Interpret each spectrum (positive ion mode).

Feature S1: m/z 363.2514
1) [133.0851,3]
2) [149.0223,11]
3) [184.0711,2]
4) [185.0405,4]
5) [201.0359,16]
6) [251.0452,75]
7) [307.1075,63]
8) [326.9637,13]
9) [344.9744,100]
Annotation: Tentative composition C22H35O4+. Some main peaks are unassigned, so the spectrum may be mixed. Observed at 268 s.

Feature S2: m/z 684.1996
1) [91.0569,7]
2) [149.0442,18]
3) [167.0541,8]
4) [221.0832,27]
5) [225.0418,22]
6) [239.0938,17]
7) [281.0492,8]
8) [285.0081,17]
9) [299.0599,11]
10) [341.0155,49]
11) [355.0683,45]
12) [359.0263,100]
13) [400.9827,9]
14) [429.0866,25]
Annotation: Reads as siloxane background ion. Estimated probability 0.95. Observed at 277 s.

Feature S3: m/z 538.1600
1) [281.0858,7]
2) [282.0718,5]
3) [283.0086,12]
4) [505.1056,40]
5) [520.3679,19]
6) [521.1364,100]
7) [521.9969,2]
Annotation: Candidate ion formulas, none certain: C27H28N3O7S+ 0.10; C21H29N3NaO12+ 0.09. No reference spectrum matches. Observed at 283 s.

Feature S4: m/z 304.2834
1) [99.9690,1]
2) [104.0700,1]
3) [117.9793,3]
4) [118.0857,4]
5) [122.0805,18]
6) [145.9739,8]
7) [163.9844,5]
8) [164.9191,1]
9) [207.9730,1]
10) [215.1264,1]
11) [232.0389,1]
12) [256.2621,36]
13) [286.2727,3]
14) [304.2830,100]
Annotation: [M+H]+ of C17H37NO3; a weak lead is N,N-bis(2-hydroxyethyl)tridecan-1-amine oxide, CCCCCCCCCCCCC[N+]([O-])(CCO)CCO or something close to it. Class: Organonitrogen compounds. Estimated probability 0.52. Observed at 285 s.
Peak assignments: 304.2830: C17H38NO3+ precursor; 286.2727: C17H36NO2+ (loss of H2O); 256.2621: C16H34NO+ (loss of CH4O2); 122.0805: C4H12NO3+ (loss of C13H26); 118.0857: C5H12NO2+ (loss of C12H26O)
Chance of each structure for C17H37NO3 [M+H]+: N,N-bis(2-hydroxyethyl)tridecan-1-amine oxide, CCCCCCCCCCCCC[N+]([O-])(CCO)CCO (0.38); something else (0.62)

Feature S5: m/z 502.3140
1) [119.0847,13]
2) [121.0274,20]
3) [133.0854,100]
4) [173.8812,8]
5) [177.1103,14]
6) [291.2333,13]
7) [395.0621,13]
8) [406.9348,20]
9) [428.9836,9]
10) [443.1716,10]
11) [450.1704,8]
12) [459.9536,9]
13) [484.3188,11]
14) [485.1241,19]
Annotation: By mass alone: 133.0854 C6H13O3+, 119.0847 C9H11+. Formula: undetermined. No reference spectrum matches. Observed at 292 s.

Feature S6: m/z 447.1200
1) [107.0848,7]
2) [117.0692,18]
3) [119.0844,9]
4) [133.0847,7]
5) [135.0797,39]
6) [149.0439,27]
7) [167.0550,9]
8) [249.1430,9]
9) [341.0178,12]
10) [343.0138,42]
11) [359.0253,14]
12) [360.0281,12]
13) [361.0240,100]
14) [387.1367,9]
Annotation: By mass alone: 149.0439 C5H9O5+, 135.0797 C9H11O+, 119.0844 C9H11+, 117.0692 C9H9+, 107.0848 C8H11+. Formula: undetermined. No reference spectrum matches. Observed at 294 s.

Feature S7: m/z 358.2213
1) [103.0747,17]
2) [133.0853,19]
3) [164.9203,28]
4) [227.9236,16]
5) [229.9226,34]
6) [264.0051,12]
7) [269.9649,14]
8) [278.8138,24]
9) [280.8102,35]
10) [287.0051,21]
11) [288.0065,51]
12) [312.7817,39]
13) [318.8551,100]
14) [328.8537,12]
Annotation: By mass alone: 133.0853 C6H13O3+, 103.0747 C5H11O2+. Formula: undetermined. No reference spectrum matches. Observed at 306 s.

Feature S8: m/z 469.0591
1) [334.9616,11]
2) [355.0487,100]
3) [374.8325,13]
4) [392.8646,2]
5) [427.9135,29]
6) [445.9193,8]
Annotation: Reads as inorganic or metal-containing ion. Estimated probability 0.65. Observed at 310 s.

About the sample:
Organism or sample type: Homo sapiens
Acquired on: LTQ Orbitrap Velos
Preparation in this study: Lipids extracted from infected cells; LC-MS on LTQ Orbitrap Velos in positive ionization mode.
Dose: MOI 5
Method: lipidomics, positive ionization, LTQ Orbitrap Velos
Strain: 2B4
Material: cells
Treatment: icSARS-CoV infection
Time: 48 h post-infection
Study: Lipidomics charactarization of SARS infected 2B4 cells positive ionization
Tags: proteomics
